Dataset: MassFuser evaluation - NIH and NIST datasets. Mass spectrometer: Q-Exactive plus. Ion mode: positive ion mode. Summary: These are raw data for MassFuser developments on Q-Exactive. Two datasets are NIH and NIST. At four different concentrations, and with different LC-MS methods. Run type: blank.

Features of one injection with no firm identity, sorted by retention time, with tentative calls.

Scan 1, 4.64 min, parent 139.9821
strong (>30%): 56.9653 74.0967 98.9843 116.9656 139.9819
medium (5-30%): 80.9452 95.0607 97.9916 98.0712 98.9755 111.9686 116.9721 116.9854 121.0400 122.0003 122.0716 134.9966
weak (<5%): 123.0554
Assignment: Likely inorganic or metal-containing ion. Confidence 0.80.

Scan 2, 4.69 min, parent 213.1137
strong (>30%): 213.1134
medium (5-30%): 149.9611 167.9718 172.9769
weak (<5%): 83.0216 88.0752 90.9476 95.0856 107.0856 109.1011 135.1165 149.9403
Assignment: Likely inorganic or metal-containing ion. Confidence 0.80.

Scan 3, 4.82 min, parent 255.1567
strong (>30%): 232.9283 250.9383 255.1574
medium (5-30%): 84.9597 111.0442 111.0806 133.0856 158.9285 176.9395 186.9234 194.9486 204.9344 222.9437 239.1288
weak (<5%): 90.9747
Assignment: Likely inorganic or metal-containing ion. Confidence 0.80.

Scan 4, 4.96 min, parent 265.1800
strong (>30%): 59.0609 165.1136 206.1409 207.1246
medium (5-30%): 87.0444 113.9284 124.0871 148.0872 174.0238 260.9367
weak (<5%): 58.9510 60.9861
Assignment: No annotation.

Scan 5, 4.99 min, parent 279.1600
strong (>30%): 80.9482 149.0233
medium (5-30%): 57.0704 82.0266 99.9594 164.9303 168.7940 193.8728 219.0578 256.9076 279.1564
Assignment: Ion formula probably C16H23O4+. Likely class: Benzene and substituted derivatives. Confidence 0.57.
Ranked candidates for C16H22O4 [M+H]+: O=C1CCC2(CC1)OOC1(O2)C2CC3CC(C2)CC1C3 14%; Dibutyl phthalate, CCCCOC(=O)c1ccccc1C(=O)OCCCC 4%; not listed 82%
Peak assignments: 57.0704: C4H9+; 149.0233: C8H5O3+; 279.1564: precursor

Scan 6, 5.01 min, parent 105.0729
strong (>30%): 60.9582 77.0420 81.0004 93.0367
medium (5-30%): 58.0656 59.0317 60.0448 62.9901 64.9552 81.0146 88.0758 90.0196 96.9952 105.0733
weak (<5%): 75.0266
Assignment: Ion formula probably C5H13S+. May be an in-source fragment. Some main peaks are unassigned, so the spectrum may be mixed.

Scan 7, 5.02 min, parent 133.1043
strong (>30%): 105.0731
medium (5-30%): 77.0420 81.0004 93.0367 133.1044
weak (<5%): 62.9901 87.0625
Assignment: C7H17S+; most likely C7H16S as [M+H]+. No structure assigned. Confidence 0.83.
Ranked candidates for C7H16S [M+H]+: Heptane-1-thiol, CCCCCCCS 26%; not listed 74%
Peak assignments: 77.0420: C3H9S+ (C4H8 lost); 105.0731: C5H13S+ (C2H4 lost); 133.1044: precursor

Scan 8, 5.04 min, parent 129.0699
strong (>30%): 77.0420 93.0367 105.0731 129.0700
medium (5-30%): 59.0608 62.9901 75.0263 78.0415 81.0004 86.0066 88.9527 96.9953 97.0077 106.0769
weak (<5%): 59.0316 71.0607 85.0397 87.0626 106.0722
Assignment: Unknown.

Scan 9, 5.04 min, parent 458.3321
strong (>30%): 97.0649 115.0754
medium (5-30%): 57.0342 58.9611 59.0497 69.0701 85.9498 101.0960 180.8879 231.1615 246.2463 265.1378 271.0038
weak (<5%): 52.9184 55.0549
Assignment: Not annotated.

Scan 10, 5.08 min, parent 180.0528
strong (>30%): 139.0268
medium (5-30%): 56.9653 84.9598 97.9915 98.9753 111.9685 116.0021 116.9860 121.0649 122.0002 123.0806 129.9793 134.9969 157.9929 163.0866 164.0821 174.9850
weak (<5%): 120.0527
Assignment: Probably not a sample metabolite as such: calcium adduct ion, CaC2H12N4O3+. Confidence 0.64.

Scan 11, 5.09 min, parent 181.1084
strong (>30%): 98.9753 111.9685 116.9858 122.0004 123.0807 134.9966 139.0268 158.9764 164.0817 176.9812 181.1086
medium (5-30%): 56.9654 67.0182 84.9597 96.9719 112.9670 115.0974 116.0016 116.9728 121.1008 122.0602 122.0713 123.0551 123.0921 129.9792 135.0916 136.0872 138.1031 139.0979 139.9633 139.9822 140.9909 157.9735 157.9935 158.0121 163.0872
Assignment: Ion formula probably C8H13N4O+. This spectrum alone may not be enough to confirm it. Some main peaks are unassigned, so the spectrum may be mixed.

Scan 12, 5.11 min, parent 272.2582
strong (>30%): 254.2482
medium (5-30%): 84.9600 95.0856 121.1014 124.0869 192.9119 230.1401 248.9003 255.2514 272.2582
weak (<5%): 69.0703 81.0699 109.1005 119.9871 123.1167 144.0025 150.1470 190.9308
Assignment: C16H34NO2+; most likely C16H33NO2 as [M+H]+. No structure assigned. Confidence 0.85.
Peak assignments: 69.0703: C5H9+; 81.0699: C6H9+; 95.0856: C7H11+; 109.1005: C8H13+; 121.1014: C9H13+; 123.1167: C9H15+; 254.2482: C16H32NO+ (H2O lost); 272.2582: precursor

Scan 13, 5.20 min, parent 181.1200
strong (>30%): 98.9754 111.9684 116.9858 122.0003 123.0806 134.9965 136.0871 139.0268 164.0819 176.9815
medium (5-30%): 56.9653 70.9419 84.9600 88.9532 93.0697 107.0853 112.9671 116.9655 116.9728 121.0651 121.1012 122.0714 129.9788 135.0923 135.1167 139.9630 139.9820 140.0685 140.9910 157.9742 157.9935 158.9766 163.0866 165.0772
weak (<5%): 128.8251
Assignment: Unknown.

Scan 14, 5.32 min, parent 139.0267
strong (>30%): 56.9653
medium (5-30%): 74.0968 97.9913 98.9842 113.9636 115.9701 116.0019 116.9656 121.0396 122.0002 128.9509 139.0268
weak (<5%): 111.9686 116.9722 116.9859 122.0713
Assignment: Neutral losses: NH3 to 122.0002.

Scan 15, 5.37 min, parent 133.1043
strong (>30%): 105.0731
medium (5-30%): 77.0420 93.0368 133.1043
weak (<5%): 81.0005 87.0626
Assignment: C7H17S+; most likely C7H16S as [M+H]+. No structure assigned. Confidence 0.83.
Ranked candidates for C7H16S [M+H]+: Heptane-1-thiol, CCCCCCCS 26%; not listed 74%
Peak assignments: 77.0420: C3H9S+ (C4H8 lost); 105.0731: C5H13S+ (C2H4 lost); 133.1043: precursor

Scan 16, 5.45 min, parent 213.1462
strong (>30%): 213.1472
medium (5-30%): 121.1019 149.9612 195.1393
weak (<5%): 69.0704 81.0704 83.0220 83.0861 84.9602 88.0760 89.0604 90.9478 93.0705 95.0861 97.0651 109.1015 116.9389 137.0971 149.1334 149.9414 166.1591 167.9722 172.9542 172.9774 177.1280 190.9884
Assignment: Ion formula C10H22NaO3+; adduct and structure open. Another ion of the same compound would help confirm this.
